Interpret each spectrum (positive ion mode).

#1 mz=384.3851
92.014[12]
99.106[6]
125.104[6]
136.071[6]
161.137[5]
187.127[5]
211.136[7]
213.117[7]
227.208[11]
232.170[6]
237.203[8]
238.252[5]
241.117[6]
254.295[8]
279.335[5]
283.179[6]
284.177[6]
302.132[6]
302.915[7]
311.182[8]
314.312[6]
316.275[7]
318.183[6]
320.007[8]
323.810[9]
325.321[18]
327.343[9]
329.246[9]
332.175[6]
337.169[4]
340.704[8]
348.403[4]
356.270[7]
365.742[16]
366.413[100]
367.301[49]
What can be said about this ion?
Ion formula probably C24H50NO2+. Some main peaks are unassigned, so the spectrum may be mixed. tR 12.8 min.

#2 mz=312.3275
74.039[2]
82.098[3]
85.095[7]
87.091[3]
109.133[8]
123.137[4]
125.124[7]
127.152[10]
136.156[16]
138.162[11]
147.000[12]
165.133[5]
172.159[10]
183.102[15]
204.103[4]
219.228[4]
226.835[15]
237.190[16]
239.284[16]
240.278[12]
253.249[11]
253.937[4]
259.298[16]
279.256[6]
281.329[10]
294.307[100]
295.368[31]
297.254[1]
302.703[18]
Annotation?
Ion formula probably C20H42NO+. This scan alone may not settle the call. Some main peaks are unassigned, so the spectrum may be mixed. tR 12.5 min.

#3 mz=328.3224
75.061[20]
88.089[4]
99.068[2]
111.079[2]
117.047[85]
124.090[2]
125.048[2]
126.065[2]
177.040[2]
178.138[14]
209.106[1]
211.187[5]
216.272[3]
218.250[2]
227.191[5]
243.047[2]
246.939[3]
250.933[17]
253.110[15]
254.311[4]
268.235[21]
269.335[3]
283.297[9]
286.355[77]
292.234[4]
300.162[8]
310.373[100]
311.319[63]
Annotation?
Ion formula probably C20H42NO2+. Some main peaks are unassigned, so the spectrum may be mixed. tR 12.5 min.

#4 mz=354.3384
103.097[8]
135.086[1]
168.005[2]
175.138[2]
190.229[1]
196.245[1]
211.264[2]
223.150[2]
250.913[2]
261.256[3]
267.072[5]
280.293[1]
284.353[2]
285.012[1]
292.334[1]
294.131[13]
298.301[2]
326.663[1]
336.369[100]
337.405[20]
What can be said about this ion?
Ion formula probably C22H44NO2+. This scan alone may not settle the call. Some main peaks are unassigned, so the spectrum may be mixed. tR 12.4 min.

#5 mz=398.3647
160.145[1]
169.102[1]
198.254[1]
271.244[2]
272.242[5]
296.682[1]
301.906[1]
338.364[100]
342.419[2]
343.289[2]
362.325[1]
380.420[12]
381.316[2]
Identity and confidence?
Ion formula probably C24H48NO3+. This scan alone may not settle the call. tR 12.4 min.

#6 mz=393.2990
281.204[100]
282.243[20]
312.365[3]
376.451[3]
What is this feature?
Ion formula probably C22H42NaO4+. Some main peaks are unassigned, so the spectrum may be mixed. tR 12.2 min.

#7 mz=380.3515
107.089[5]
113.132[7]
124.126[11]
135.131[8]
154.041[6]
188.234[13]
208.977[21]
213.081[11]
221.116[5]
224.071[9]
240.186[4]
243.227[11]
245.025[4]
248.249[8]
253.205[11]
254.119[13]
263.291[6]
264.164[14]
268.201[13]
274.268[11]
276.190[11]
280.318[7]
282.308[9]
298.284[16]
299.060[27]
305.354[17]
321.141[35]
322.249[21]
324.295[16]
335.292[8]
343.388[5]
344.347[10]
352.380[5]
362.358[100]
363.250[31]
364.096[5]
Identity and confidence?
Ion formula probably C22H47NNaO2+. Another ion of the same compound would help confirm this. Some main peaks are unassigned, so the spectrum may be mixed. tR 12.6 min.

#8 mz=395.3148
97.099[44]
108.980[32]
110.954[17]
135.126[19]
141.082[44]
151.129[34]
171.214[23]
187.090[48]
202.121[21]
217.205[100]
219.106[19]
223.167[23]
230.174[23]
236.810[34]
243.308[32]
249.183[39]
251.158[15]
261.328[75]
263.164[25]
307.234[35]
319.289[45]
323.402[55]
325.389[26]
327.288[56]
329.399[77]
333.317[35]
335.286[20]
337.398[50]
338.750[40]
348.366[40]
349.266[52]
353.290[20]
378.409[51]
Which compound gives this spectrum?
Ion formula probably C22H44NaO4+. Another ion of the same compound would help confirm this. Some main peaks are unassigned, so the spectrum may be mixed. tR 12.8 min.

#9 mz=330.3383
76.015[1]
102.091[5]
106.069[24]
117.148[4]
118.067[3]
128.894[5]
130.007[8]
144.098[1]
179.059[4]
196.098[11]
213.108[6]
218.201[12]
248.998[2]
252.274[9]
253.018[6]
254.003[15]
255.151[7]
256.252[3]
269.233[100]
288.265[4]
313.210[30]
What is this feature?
Ion formula probably C20H44NO2+. Some main peaks are unassigned, so the spectrum may be mixed. tR 12.5 min.

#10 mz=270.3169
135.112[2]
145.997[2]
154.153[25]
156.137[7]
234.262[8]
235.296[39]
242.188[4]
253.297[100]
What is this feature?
Ion formula probably C18H40N+. Some main peaks are unassigned, so the spectrum may be mixed. tR 12.4 min.

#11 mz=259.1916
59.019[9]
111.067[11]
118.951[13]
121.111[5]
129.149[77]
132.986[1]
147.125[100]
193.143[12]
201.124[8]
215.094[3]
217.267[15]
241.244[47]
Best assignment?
Ion formula probably C14H27O4+. This scan alone may not settle the call. Some main peaks are unassigned, so the spectrum may be mixed. tR 12.2 min.

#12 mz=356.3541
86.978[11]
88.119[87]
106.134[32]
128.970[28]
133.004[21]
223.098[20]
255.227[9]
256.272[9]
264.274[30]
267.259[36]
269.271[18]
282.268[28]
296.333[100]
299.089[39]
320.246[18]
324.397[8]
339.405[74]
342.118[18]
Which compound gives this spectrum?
The ion is C22H46NO2+. Some main peaks are unassigned, so the spectrum may be mixed. tR 12.2 min.

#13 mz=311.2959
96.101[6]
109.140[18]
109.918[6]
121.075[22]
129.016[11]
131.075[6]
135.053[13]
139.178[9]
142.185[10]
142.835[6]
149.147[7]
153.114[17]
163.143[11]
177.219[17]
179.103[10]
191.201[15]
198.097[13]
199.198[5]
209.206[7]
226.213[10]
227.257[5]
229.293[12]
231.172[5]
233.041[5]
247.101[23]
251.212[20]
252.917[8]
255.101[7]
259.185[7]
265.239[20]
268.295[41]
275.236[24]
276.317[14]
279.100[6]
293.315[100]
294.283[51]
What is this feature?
Ion formula probably C20H39O2+. Some main peaks are unassigned, so the spectrum may be mixed. tR 12.8 min.

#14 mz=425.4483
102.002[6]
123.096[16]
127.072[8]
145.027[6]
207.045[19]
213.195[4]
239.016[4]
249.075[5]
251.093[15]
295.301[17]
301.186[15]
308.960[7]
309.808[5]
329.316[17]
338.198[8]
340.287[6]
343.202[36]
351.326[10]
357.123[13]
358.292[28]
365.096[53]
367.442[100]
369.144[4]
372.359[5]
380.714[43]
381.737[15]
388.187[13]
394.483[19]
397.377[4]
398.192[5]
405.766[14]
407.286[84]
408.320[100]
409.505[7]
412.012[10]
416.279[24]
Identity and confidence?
Ion formula probably C27H57N2O+. This scan alone may not settle the call. Some main peaks are unassigned, so the spectrum may be mixed. tR 12.7 min.

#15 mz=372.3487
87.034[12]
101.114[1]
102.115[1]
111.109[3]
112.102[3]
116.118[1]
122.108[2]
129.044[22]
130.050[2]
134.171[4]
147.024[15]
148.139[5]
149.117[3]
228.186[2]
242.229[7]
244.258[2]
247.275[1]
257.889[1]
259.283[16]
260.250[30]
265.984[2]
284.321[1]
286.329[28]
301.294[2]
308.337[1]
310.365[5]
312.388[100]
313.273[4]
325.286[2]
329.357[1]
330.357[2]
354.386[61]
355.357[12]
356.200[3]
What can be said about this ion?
Ion formula probably C22H46NO3+. Some main peaks are unassigned, so the spectrum may be mixed. tR 12.5 min.

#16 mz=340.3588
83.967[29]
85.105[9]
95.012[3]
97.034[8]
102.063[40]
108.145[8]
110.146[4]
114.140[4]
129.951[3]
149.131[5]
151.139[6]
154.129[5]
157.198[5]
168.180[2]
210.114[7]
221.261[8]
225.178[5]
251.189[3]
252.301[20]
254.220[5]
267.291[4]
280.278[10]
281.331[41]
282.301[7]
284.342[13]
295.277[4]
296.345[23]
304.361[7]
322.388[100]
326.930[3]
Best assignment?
Ion formula probably C22H46NO+. This scan alone may not settle the call. Some main peaks are unassigned, so the spectrum may be mixed. tR 12.5 min.

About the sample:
Sample origin: Homo sapiens
Acquired on: LTQ Orbitrap Velos
Time: 48 h
Strain: HEK293T
Treatment: viral protein NSP7 plasmid
Material: cells
Dataset: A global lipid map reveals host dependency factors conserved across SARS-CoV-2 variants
